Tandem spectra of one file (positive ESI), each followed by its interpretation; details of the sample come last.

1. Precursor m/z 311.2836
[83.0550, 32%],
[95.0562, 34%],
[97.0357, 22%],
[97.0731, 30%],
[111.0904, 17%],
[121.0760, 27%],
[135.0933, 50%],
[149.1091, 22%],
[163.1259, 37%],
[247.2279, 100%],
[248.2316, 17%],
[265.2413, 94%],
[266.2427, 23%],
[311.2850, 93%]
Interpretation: Neutral losses: C2H6O to 265.2413. Retention 518 s.

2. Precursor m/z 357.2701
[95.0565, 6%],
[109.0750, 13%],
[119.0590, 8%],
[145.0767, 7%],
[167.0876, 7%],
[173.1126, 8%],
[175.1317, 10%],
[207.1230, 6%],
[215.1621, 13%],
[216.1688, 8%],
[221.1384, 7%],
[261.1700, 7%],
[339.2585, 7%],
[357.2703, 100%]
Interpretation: Neutral losses: H2O to 339.2585. Retention 526 s.

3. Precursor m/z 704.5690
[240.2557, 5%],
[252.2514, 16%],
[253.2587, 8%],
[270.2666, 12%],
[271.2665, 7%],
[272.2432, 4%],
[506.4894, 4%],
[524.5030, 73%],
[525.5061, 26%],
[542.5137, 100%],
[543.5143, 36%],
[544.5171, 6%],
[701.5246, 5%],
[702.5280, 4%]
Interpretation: C39H78NO9+; most likely C39H77NO9 as [M+H]+. No structure assigned. Retention 515 s.
Peak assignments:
- 524.5030: C33H66NO3+
- 542.5137: C33H68NO4+

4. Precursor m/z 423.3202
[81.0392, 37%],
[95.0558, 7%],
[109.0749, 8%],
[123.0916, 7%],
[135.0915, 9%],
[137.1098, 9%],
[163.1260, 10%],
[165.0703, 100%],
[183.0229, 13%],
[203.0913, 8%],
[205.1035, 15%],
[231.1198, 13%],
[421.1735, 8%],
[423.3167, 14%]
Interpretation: Low-mass fragments fit 135.0915 C8H11N2+, 123.0916 C7H11N2+. Retention 512 s.

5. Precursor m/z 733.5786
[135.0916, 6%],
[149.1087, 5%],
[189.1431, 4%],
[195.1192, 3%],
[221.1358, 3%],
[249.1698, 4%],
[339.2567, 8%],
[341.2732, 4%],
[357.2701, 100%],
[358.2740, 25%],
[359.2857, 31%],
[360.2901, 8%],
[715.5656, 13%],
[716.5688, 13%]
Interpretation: Neutral losses: H2O to 715.5656. Low-mass fragments fit 135.0916 C8H11N2+. Retention 527 s.

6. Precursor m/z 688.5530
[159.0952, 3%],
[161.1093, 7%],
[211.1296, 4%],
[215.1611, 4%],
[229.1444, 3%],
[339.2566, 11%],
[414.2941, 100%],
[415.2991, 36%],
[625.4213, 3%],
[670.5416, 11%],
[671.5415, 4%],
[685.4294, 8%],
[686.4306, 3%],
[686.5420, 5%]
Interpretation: Ion formula probably C42H74NO6+. This scan alone may not settle the call. Retention 531 s.

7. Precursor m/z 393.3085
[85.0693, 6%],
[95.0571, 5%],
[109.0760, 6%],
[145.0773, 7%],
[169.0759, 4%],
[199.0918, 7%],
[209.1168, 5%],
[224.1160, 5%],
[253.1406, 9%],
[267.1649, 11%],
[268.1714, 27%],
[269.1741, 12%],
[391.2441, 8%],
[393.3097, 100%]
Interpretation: Low-mass fragments fit 109.0760 C6H9N2+. Retention 531 s.

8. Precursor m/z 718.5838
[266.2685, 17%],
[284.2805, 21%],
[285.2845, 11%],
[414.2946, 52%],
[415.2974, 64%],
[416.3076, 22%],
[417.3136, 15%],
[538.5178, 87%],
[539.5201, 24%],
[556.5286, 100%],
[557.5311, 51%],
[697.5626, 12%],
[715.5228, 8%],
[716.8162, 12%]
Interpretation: Tentatively the lipid HexCer 34:0;O3 (C40H79NO9, [M+H]+). Retention 535 s.

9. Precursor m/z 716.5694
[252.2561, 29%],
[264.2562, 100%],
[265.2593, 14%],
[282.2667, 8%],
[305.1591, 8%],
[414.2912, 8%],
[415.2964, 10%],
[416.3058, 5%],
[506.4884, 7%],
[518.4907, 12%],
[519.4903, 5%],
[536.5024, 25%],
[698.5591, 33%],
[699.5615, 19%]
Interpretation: Composition C40H78NO9+; not identified further. This scan alone may not settle the call. Much of the strong signal is not assigned to this ion. Retention 523 s.

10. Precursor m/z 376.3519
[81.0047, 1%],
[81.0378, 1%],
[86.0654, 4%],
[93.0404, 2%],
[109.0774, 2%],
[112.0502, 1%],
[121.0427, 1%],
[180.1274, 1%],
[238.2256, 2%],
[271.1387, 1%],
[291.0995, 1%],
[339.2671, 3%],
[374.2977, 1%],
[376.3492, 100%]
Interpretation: Low-mass fragments fit 112.0502 C4H6N3O+. Retention 521 s.

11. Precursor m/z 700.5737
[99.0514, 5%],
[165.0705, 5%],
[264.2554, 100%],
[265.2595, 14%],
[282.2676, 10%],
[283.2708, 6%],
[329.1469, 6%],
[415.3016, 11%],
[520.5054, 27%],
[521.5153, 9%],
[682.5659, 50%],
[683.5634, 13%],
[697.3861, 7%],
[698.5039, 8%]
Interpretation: Ion formula probably C40H78NO8+. This scan alone may not settle the call. Much of the strong signal is not assigned to this ion. Retention 533 s.

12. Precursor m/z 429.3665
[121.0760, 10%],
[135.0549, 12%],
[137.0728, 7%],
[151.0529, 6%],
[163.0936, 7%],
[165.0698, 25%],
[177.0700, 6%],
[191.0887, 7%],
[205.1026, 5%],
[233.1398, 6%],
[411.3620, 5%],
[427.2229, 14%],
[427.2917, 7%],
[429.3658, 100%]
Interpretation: Low-mass fragments fit 121.0760 C7H9N2+. Retention 533 s.

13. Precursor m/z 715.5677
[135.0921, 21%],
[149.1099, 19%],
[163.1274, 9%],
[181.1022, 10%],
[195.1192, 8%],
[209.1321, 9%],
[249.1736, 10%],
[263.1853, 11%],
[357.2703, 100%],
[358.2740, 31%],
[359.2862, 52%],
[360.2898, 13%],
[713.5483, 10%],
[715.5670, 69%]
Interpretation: Low-mass fragments fit 135.0921 C8H11N2+. Retention 527 s.

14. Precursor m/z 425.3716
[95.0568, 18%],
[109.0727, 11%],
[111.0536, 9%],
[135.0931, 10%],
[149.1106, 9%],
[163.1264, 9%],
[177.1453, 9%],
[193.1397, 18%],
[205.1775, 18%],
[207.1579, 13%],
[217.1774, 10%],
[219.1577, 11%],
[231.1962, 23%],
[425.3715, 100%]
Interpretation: Unknown. Retention 520 s.

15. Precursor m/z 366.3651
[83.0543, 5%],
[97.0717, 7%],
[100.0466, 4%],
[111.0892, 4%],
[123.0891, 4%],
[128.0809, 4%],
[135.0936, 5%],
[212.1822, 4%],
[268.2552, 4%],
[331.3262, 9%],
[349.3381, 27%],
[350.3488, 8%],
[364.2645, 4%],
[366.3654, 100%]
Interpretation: Neutral losses: H2O + NH3 to 331.3262. Retention 529 s.

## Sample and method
Sample origin: Homo sapiens
MS platform: maXis
Material: feces on swab
Treatment: storage in 95% ethanol
Project: 20200205 FecalKit LCMS Evaluation
